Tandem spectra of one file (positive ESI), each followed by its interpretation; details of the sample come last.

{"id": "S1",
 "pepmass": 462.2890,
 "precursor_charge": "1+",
 "peakList": [[97.1014, 5, "C7H13+"], [102.0551, 4, "C4H8NO2+"], [104.0529, 35, "C4H10NS+"], [125.0963, 5, "C8H13O+"], [133.0319, 43, "C5H9O2S+"], [150.0585, 100, "C5H12NO2S+"], [189.1123, 3], [277.2168, 2], [462.2856, 9, "C23H44NO6S+ precursor"]]}
Annotation: Tentative composition C23H44NO6S+. (p = 0.72). Elutes at 149 s.

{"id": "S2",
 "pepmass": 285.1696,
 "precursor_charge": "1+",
 "peakList": [[81.0701, 6, "C6H9+"], [95.0855, 9, "C7H11+"], [97.0651, 6, "C6H9O+"], [115.0755, 64, "C6H11O2+"], [119.0856, 44, "C9H11+"], [135.0810, 6, "C9H11O+"], [140.0706, 7], [154.0868, 9], [159.1171, 71, "C12H15+"], [161.1327, 10, "C12H17+"], [163.1120, 12, "C11H15O+"], [189.1266, 7], [191.8412, 6], [203.1432, 100, "C14H19O+"], [221.1537, 22, "C14H21O2+"], [231.1383, 19, "C15H19O2+"], [244.0579, 30], [249.1492, 11, "C15H21O3+"]]}
Annotation: Ion C15H25O5+, likely [M+H]+ of C15H24O5; structure open. (p = 0.73). Elutes at 145 s.

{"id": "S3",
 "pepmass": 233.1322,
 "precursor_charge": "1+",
 "peakList": [[85.0648, 5, "C5H9O+"], [86.0965, 10, "C5H12N+"], [102.0372, 5, "C4H8NS+"], [107.8961, 3], [112.9961, 3], [114.0371, 5, "C5H8NS+"], [114.0919, 5, "C6H12NO+"], [117.0711, 3], [131.0641, 8, "C5H11N2S+"], [132.0480, 9, "C5H10NOS+"], [149.0750, 25, "C5H13N2OS+"], [156.1022, 100, "C8H14NO2+"], [159.0836, 3], [233.1321, 13, "C10H21N2O2S+ precursor"]]}
Annotation: Ion C10H21N2O2S+, likely [M+H]+ of C10H20N2O2S; structure open. Class: Carboxylic acids and derivatives. (p = 0.84). Elutes at 177 s.
Structure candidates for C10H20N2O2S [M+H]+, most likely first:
- CC(C)CC(=O)NCCC(=O)NCCS (in silico) (0.13)
- other (0.87)

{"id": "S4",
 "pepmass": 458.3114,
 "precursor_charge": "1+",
 "peakList": [[95.0858, 4, "C7H11+"], [145.1014, 5, "C11H13+"], [155.0858, 4, "C12H11+"], [157.1015, 6, "C12H13+"], [195.1171, 4], [209.1330, 5, "C16H17+"], [223.1488, 6, "C17H19+"], [227.1442, 4], [285.1851, 4], [311.2014, 5, "C21H27O2+"], [315.2122, 6], [323.2375, 4], [333.2214, 22], [341.2482, 4], [351.2325, 87], [369.2430, 100, "C24H33O3+"], [387.2535, 71, "C24H35O4+"], [405.2641, 12, "C24H37O5+"]]}
Annotation: Ion C24H44NO7+, likely [M+NH4]+ of C24H40O7; structure open. Class: Steroids and steroid derivatives. (p = 0.71). Elutes at 162 s.
Structure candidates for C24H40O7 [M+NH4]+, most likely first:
- CC(CCC(=O)O)C1CCC2C3C(O)CC4CC(O)CC(O)(O)C4(C)C3CC(O)C12C (0.14)
- CC(CCC(=O)O)C1CCC2C3C(O)C(O)C4CC(O)(O)CCC4(C)C3CC(O)C12C (0.05)
- CC(CCC(=O)O)C1CCC2C3C(O)C(O)C4CC(O)C(O)CC4(C)C3CC(O)C12C (in silico) (0.05)
- other (0.76)

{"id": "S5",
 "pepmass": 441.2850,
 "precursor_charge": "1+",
 "peakList": [[95.0856, 14, "C7H11+"], [157.1014, 15, "C12H13+"], [169.0864, 13, "C9H13O3+"], [171.1173, 11, "C13H15+"], [209.1326, 11, "C16H17+"], [251.1798, 67], [253.1954, 60], [269.1904, 37], [271.2060, 24], [281.2265, 20, "C21H29+"], [291.2110, 13, "C22H27+"], [299.2375, 12, "C21H31O+"], [309.2217, 14, "C22H29O+"], [327.2328, 16, "C22H31O2+"], [333.2224, 15], [351.2323, 65, "C24H31O2+"], [369.2427, 100, "C24H33O3+"], [387.2529, 46, "C24H35O4+"]]}
Annotation: Tentative composition C24H41O7+. Another ion of the same compound would help confirm this. (p = 0.89). Elutes at 146 s.

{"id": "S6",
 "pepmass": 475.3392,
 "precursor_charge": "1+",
 "peakList": [[84.0810, 46, "C5H10N+"], [128.0708, 18, "C6H10NO2+"], [130.0865, 42, "C6H12NO2+"], [139.1118, 13, "C9H15O+"], [147.1129, 19, "C6H15N2O2+"], [155.1070, 12, "C9H15O2+"], [163.1119, 6, "C11H15O+"], [173.1177, 9, "C9H17O3+"], [189.1240, 18, "C8H17N2O3+"], [193.1223, 12, "C12H17O2+"], [208.1695, 6, "C13H22NO+"], [211.1326, 23, "C12H19O3+"], [271.2020, 50, "C14H27N2O3+"], [275.2007, 12], [293.2117, 100], [311.2219, 75, "C18H31O4+"], [343.2230, 29, "C17H31N2O5+"], [475.3405, 30, "C24H47N2O7+ precursor"]]}
Annotation: Tentative composition C24H47N2O7+. (p = 0.59). Elutes at 153 s.

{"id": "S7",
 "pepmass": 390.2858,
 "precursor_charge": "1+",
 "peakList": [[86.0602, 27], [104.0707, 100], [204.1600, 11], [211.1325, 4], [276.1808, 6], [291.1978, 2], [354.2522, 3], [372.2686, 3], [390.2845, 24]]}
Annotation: Ranked ion formulas (unconfirmed): C20H40NO6+ (73% of fragment height). If C20H40NO6+: fragment formulas: 276.1808 C13H26NO5+, 204.1600 C10H22NO3+, 104.0707 C4H10NO2+, 86.0602 C4H8NO+. Elutes at 161 s.

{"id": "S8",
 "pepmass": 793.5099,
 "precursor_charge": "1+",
 "peakList": [[143.0854, 6, "C11H11+"], [157.1018, 9, "C12H13+"], [171.1183, 4], [183.1172, 3], [208.7616, 3], [251.1796, 41, "C19H23+"], [269.1902, 12, "C19H25O+"], [307.2050, 7, "C22H27O+"], [309.6791, 4], [325.2167, 100, "C22H29O2+"], [343.2275, 56, "C22H31O3+"], [361.2373, 19, "C22H33O4+"], [371.2414, 5], [379.2495, 5, "C22H35O5+"], [691.5987, 3], [750.5662, 3]]}
Annotation: Tentative composition C44H73O12+. (p = 0.62). Elutes at 161 s.

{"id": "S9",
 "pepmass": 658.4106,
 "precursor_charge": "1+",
 "peakList": [[86.0969, 3], [100.0759, 24, "C5H10NO+"], [171.1503, 4], [524.4211, 18, "C30H56N2O5+•"], [542.4324, 19], [560.4431, 100, "C33H58N3O4+"], [578.4533, 60, "C33H60N3O5+"]]}
Annotation: Tentative composition C33H60N3O8S+. (p = 0.61). Elutes at 163 s.
Structure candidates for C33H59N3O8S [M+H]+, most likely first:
- CC(=O)NCCCCNCCCNC(=O)CCC(C)C1CCC2C3C(O)CC4CC(OS(=O)(=O)O)CCC4(C)C3CC(O)C12C (in silico) (0.08)
- CC(=O)NCCCNCCCCNC(=O)CCC(C)C1CCC2C3C(O)CC4CC(OS(=O)(=O)O)CCC4(C)C3CC(O)C12C (in silico) (0.04)
- CC(=O)NCCCCNCCCNC(=O)CCC(C)C1CCC2C3C(OS(=O)(=O)O)CC4CC(O)CCC4(C)C3CC(O)C12C (in silico) (0.03)
- other (0.85)

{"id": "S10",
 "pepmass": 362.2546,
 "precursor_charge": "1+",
 "peakList": [[79.0545, 19, "C6H7+"], [81.0702, 38, "C6H9+"], [93.0700, 18, "C7H9+"], [95.0493, 24, "C6H7O+"], [107.0857, 21, "C8H11+"], [109.1014, 26, "C8H13+"], [119.0857, 18, "C9H11+"], [121.1012, 23, "C9H13+"], [123.0806, 23, "C8H11O+"], [137.0963, 75, "C9H13O+"], [147.1168, 29, "C11H15+"], [155.1068, 41, "C9H15O2+"], [165.1278, 22, "C11H17O+"], [173.1174, 40, "C9H17O3+"], [211.1333, 25], [273.1861, 28, "C18H25O2+"], [291.1957, 100, "C18H27O3+"], [309.2064, 78, "C18H29O4+"]]}
Annotation: [M+NH4]+ of C18H32O6; a weak lead is delta14-9-PhytoF, CCC(O)C=CC(O)C1CC(O)C(CCCCCCCC(=O)O)O1 or something close to it. (p = 0.59). Elutes at 155 s.
Structure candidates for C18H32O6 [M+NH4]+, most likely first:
- delta14-10-PhytoF, CCC(O)C=CC1OC(C(O)CCCCCCCC(=O)O)CC1O (0.13)
- delta14-9-PhytoF, CCC(O)C=CC(O)C1CC(O)C(CCCCCCCC(=O)O)O1 (0.09)
- delta10-13-PhytoF, CCC1OC(C(O)C=CC(O)CCCCCCCC(=O)O)CC1O (0.04)
- FA 18:2+4O, CCC(O)C1CC(O)C(C=CC(O)CCCCCCCC(=O)O)O1 (0.04)
- other (0.70)

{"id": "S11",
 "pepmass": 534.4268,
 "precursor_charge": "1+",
 "peakList": [[112.0758, 3, "C6H10NO+"], [126.0220, 3], [128.0178, 2], [253.1945, 5, "C19H25+"], [271.2057, 3, "C19H27O+"], [335.2371, 3], [353.2490, 2], [392.2950, 3], [410.3058, 6], [427.3340, 2], [428.3160, 6], [446.3268, 11, "C27H44NO4+"], [463.3539, 4, "C27H47N2O4+"], [480.2644, 3], [499.3937, 2], [516.4183, 3, "C31H54N3O3+"], [517.4006, 20, "C31H53N2O4+"], [534.4270, 100, "C31H56N3O4+ precursor"]]}
Annotation: Ion C31H56N3O4+, likely [M+H]+ of C31H55N3O4; structure open. Class: Steroids and steroid derivatives. (p = 0.88). Elutes at 155 s.
Structure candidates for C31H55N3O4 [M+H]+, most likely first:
- CC(CCC(=O)NCCCNCCCCN)C1CCC2C3C(=O)C(O)C4CC(O)CCC4(C)C3CCC12C (in silico) (0.08)
- CC(CCC(=O)NCCCNCCCCN)C1CCC2C3C(=O)CC4CC(O)CCC4(C)C3CC(O)C12C (in silico) (0.08)
- other (0.84)

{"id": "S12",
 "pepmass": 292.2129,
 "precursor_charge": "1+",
 "peakList": [[81.0701, 7, "C6H9+"], [87.0443, 20, "C4H7O2+"], [95.0856, 15, "C7H11+"], [99.0442, 100, "C5H7O2+"], [109.1013, 11, "C8H13+"], [111.0805, 11, "C7H11O+"], [113.0602, 8, "C6H9O2+"], [115.0391, 22, "C5H7O3+"], [117.0547, 32, "C5H9O3+"], [119.0857, 10, "C9H11+"], [123.0806, 18, "C8H11O+"], [139.0755, 23, "C8H11O2+"], [161.1327, 9, "C12H17+"], [175.1481, 17, "C13H19+"], [193.1587, 9, "C13H21O+"], [203.1428, 12, "C14H19O+"], [221.1539, 49, "C14H21O2+"], [239.1646, 32, "C14H23O3+"]]}
Annotation: Tentatively the lipid FA 14:1;O3 (C14H26O5, [M+NH4]+). (p = 0.70). Elutes at 156 s.

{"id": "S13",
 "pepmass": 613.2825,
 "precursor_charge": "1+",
 "peakList": [[119.0856, 2], [126.0221, 21, "C2H8NO3S+"], [133.1014, 2], [159.1175, 3], [199.1482, 6, "C15H19+"], [208.0637, 11, "C7H14NO4S+"], [209.1330, 12], [211.1481, 2], [213.1642, 6, "C16H21+"], [223.1490, 2], [227.1431, 13, "C16H19O+"], [227.1785, 5], [241.1956, 2], [295.2066, 2], [319.2423, 20], [337.2531, 45], [462.2678, 100], [480.2767, 6]]}
Annotation: The ion is C26H49N2O10S2+. Class: Steroids and steroid derivatives. (p = 0.99). Elutes at 157 s.

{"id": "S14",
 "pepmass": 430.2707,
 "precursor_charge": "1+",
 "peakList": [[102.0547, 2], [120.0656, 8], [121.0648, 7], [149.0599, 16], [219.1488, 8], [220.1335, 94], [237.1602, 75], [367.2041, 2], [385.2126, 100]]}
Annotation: Ranked ion formulas (unconfirmed): C24H36N3O4+ (94% of fragment height). The first would be C24H35N3O4 as [M+H]+. If C24H36N3O4+: assigned ions: 385.2126 C22H29N2O4+, 237.1602 C13H21N2O2+, 220.1335 C13H18NO2+, 219.1488 C13H19N2O+, 149.0599 C9H9O2+, 121.0648 C8H9O+, 120.0656 C4H10NO3+. Precursor loses C2H7N to 385.2126. Elutes at 167 s.

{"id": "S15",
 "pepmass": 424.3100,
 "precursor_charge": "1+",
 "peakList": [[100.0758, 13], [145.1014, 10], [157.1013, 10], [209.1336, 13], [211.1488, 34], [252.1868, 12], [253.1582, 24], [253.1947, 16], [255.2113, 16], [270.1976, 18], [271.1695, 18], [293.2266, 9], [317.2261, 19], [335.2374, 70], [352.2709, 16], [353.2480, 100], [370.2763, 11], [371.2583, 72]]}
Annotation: By mass alone: 157.1013 C12H13+, 145.1014 C11H13+, 100.0758 C5H10NO+. Elutes at 163 s.

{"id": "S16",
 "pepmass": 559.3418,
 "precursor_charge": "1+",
 "peakList": [[89.1077, 3], [128.1068, 4], [209.1324, 2], [293.2278, 2], [319.2423, 3], [337.2537, 5, "C16H37N2O3S+"], [408.3267, 21], [425.3532, 36], [426.3400, 3], [443.3639, 20], [461.3744, 100, "C28H49N2O3+"], [479.3874, 2], [559.3466, 8, "C28H51N2O7S+ precursor"]]}
Annotation: Ion C28H51N2O7S+, likely [M+H]+ of C28H50N2O7S; structure open. Class: Steroids and steroid derivatives. (p = 0.89). Elutes at 161 s.
Structure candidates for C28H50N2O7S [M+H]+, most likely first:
- CC(CCC(=O)NCCCCN)C1CCC2C3C(O)CC4CC(OS(=O)(=O)O)CCC4(C)C3CC(O)C12C (in silico) (0.17)
- CC(CCC(=O)NCCCCN)C1CCC2C3C(O)CC4CC(O)CCC4(C)C3CC(OS(=O)(=O)O)C12C (in silico) (0.04)
- CC(CCC(=O)NCCCCN)C1CCC2C3C(OS(=O)(=O)O)CC4CC(O)CCC4(C)C3CC(O)C12C (in silico) (0.03)
- other (0.76)

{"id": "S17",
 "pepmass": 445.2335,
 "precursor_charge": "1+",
 "peakList": [[137.0599, 38, "C8H9O2+"], [179.0706, 15, "C10H11O3+"], [249.1605, 6, "C14H21N2O2+"], [250.1442, 100, "C14H20NO3+"], [267.1707, 72, "C14H23N2O3+"], [445.2325, 32, "C24H33N2O6+ precursor"]]}
Annotation: Tentatively JBIR-94, COc1cc(CCC(=O)NCCCCNC(=O)CCc2ccc(O)c(OC)c2)ccc1O (C24H32N2O6, [M+H]+). Class: Phenols. (p = 0.68). Elutes at 159 s.
Structure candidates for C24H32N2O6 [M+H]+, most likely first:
- JBIR-94, COc1cc(CCC(=O)NCCCCNC(=O)CCc2ccc(O)c(OC)c2)ccc1O (0.68)
- other (0.32)

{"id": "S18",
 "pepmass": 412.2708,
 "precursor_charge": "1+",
 "peakList": [[157.1020, 5, "C12H13+"], [197.1330, 6, "C15H17+"], [199.1486, 5, "C15H19+"], [223.1493, 7, "C17H19+"], [249.1643, 25, "C19H21+"], [267.1748, 100, "C19H23O+"], [273.1850, 12], [283.1704, 8, "C19H23O2+"], [285.1855, 45, "C19H25O2+"], [295.2068, 20, "C21H27O+"], [297.1857, 12, "C20H25O2+"], [303.1956, 6, "C19H27O3+"], [313.2174, 15, "C21H29O2+"], [315.1972, 10, "C20H27O3+"], [323.2009, 33, "C22H27O2+"], [341.2114, 78, "C22H29O3+"], [359.2220, 60, "C22H31O4+"], [377.2328, 26, "C22H33O5+"]]}
Annotation: Tentative composition C22H38NO6+. (p = 0.80). Elutes at 163 s.

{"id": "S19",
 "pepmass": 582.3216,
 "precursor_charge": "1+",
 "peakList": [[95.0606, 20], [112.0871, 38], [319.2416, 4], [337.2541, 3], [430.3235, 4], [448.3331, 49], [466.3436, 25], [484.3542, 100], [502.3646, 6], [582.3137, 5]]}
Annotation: By mass alone: 112.0871 C5H10N3+, 95.0606 C5H7N2+. Elutes at 162 s.

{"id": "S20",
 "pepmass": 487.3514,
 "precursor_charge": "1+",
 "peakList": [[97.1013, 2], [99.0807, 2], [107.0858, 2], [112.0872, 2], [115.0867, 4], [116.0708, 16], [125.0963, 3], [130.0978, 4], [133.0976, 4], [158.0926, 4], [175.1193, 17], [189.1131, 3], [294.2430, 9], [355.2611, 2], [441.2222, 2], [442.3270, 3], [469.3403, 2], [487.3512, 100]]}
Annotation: Ranked ion formulas (unconfirmed): C24H47N4O6+ (89% of fragment height). Precursor loses H2O to 469.3403. By mass alone: 158.0926 C6H12N3O2+, 133.0976 C5H13N2O2+, 130.0978 C5H12N3O+, 125.0963 C8H13O+, 116.0708 C5H10NO2+, 115.0867 C5H11N2O+, 112.0872 C5H10N3+, 107.0858 C8H11+, 99.0807 C6H11O+, 97.1013 C7H13+. Elutes at 150 s.

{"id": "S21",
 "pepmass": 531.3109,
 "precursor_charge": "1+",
 "peakList": [[95.0856, 12, "C7H11+"], [126.0221, 25, "C2H8NO3S+"], [147.1172, 7, "C11H15+"], [157.1013, 7, "C12H13+"], [159.1170, 7, "C12H15+"], [209.1326, 9], [211.1494, 7], [253.1956, 17, "C19H25+"], [269.1906, 10, "C19H25O+"], [307.2422, 34], [317.2269, 17], [325.2527, 28, "C23H33O+"], [335.2372, 46], [353.2480, 32], [460.2522, 30, "C26H38NO4S+"], [478.2631, 100, "C26H40NO5S+"], [496.2735, 32, "C26H42NO6S+"], [514.2798, 9]]}
Annotation: Tentatively CC(C=CC(=O)NCCS(=O)(=O)O)C1CCC2C3C(O)C(O)C4CC(O)CCC4(C)C3CCC12C (C26H43NO7S, [M+NH4]+). Class: Steroids and steroid derivatives. (p = 0.60). Elutes at 179 s.
Structure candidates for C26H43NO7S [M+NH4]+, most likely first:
- CC(C=CC(=O)NCCS(=O)(=O)O)C1CCC2C3C(O)C(O)C4CC(O)CCC4(C)C3CCC12C (0.60)
- other (0.40)

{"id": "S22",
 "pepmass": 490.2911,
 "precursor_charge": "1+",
 "peakList": [[110.0713, 6, "C5H8N3+"], [137.0598, 31, "C8H9O2+"], [156.0769, 4, "C6H10N3O2+"], [179.0704, 13, "C10H11O3+"], [249.1595, 6, "C14H21N2O2+"], [250.1441, 100, "C14H20NO3+"], [267.1706, 76, "C14H23N2O3+"], [445.2336, 77, "C24H33N2O6+"], [490.2922, 7, "C26H40N3O6+ precursor"]]}
Annotation: Tentative composition C26H40N3O6+. (p = 0.55). Elutes at 158 s.

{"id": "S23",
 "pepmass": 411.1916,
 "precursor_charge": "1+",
 "peakList": [[89.1076, 2], [117.0334, 2], [145.0286, 23, "C9H5O2+"], [147.0442, 34, "C9H7O2+ coumaroyl acylium"], [177.0549, 100, "C10H9O3+ feruloyl acylium"], [218.1180, 8, "C13H16NO2+ from *CCCCNC(=O)C=Cc1ccc(O)cc1"], [235.1445, 30, "C13H19N2O2+ from *NCCCCNC(=O)C=Cc1ccc(O)cc1"], [248.1283, 4], [265.1551, 23, "C14H21N2O3+"], [411.1895, 4, "C23H27N2O5+ precursor"]]}
Annotation: Likely COc1cc(C=CC(=O)NCCCCNC(=O)C=Cc2ccc(O)cc2)ccc1O (C23H26N2O5, [M+H]+). Class: Cinnamic acids and derivatives. (p = 0.73). Elutes at 177 s.
Structure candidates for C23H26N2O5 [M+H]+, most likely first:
- COc1cc(C=CC(=O)NCCCCNC(=O)C=Cc2ccc(O)cc2)ccc1O (0.73)
- Coumaroyl feruloylputrescine, COc1cc(C=CC(=O)N(CCCCN)C(=O)C=Cc2ccc(O)cc2)ccc1O (0.04)
- other (0.23)

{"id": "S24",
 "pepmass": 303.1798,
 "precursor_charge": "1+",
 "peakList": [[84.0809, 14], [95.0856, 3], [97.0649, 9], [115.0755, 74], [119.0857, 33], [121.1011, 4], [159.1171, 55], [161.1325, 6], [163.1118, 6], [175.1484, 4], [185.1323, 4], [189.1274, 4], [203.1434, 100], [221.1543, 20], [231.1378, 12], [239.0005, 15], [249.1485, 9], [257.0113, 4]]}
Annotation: By mass alone: 163.1118 C11H15O+, 159.1171 C12H15+, 119.0857 C9H11+, 115.0755 C6H11O2+, 97.0649 C6H9O+, 84.0809 C5H10N+. Elutes at 145 s.

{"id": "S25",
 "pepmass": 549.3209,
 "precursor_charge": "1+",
 "peakList": [[108.0114, 3], [126.0221, 100, "C2H8NO3S+"], [147.1169, 3], [157.1010, 3], [159.1171, 4], [175.1117, 3], [197.1329, 2], [208.0642, 3], [211.1485, 3], [307.2433, 3], [317.2270, 6, "C16H33N2O2S+"], [335.2371, 16], [353.2480, 17], [371.2585, 12, "C24H35O3+"], [460.2524, 16, "C26H38NO4S+"], [478.2628, 36, "C26H40NO5S+"], [496.2733, 38, "C26H42NO6S+"], [503.1950, 3]]}
Annotation: Ion C26H49N2O8S+, likely [M+NH4]+ of C26H45NO8S; structure open. A better scan would help confirm this. (p = 0.78). Elutes at 161 s.

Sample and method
Organism or sample type: Mus musculus
MS platform: Q Exactive
Preparation in this study: Feces homogenized in 50% MeOH/water 1:10 w/v, dried, resuspended with sulfadimethoxine standard. Kinetex polar C18 UPLC, Q Exactive Orbitrap, positive ESI, data-dependent MS/MS.
Study design: Fecal metabolomics of mice lacking the bile acid regulators Fxr and Shp (double knockout) and wild type, of both sexes, to study sex differences in bile acid excretion and liver cancer risk. Two samples come from mice given a bile acid sequestrant (cholestyramine).
Run details: extract: 50% methanol in water; method: LC-MS/MS positive mode, Q Exactive, C18; material: feces
Study: Sex differences in HCC mouse fecal
Keywords: bile acids, cholestasis, sex differences, fecal
